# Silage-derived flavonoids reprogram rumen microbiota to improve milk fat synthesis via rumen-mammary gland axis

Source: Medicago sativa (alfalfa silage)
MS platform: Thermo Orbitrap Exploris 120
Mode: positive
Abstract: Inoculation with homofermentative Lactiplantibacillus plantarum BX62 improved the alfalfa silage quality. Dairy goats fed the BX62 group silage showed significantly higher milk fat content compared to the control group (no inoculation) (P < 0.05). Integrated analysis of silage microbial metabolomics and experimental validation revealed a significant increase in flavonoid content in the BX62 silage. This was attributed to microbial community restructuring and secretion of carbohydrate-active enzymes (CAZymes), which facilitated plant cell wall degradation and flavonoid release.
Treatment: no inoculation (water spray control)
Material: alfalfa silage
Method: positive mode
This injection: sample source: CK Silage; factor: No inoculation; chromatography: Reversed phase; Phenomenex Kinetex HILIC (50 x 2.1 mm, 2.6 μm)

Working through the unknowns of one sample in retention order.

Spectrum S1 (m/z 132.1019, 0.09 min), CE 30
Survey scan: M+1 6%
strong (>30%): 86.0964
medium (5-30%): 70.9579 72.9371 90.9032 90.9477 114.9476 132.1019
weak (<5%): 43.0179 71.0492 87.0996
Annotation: [M+H]+ of C6H13NO2; a weak lead is Isoleucine, CCC(C)C(N)C(=O)O or something close to it.
Ranked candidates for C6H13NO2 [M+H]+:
  Isoleucine, CCC(C)C(N)C(=O)O 0.60
  Leucine, CC(C)CC(N)C(=O)O 0.06
  other 0.34
Annotated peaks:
  86.0964: C5H12N+
  132.1019: C6H14NO2+ precursor

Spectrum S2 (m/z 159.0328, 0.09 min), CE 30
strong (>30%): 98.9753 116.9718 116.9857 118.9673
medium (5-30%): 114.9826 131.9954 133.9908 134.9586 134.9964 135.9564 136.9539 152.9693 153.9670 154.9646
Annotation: Reads as inorganic or metal-containing ion. The spectrum may be mixed.

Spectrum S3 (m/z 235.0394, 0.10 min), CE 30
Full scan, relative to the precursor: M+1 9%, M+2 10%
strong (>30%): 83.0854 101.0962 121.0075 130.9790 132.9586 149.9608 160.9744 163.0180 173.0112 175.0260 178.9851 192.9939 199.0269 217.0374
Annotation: Low-mass fragments fit 83.0854 C6H11+.

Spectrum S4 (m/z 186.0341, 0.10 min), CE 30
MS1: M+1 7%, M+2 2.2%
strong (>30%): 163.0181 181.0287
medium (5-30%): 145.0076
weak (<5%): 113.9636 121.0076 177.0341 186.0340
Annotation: Reads as metal adduct ion.

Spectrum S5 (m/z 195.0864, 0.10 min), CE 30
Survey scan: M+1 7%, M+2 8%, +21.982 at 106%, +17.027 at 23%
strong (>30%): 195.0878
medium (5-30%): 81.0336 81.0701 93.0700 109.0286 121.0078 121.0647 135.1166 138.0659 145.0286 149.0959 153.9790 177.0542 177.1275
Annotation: Low-mass fragments fit 138.0659 C6H8N3O+.

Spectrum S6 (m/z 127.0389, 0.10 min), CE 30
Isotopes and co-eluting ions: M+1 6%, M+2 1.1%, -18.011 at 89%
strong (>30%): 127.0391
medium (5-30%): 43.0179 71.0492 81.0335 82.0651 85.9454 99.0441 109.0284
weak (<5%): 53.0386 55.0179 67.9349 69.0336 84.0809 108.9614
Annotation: Precursor loses H2O to 109.0284, CO to 99.0441, CH2O2 to 81.0335, C2H2O3 to 53.0386. Low-mass fragments fit 109.0284 C6H5O2+, 99.0441 C5H7O2+, 81.0335 C5H5O+, 71.0492 C4H7O+, 69.0336 C4H5O+, 55.0179 C3H3O+, 53.0386 C4H5+, 43.0179 C2H3O+.

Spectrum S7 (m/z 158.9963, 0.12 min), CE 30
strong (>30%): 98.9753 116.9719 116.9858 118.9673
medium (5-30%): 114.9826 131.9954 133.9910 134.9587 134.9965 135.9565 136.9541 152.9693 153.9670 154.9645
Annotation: Reads as inorganic or metal-containing ion. The spectrum may be mixed.

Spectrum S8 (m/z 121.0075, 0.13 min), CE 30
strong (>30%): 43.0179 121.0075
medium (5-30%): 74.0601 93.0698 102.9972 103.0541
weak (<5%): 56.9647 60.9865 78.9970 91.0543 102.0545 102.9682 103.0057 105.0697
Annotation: Low-mass fragments fit 43.0179 C2H3O+. The spectrum may be mixed.
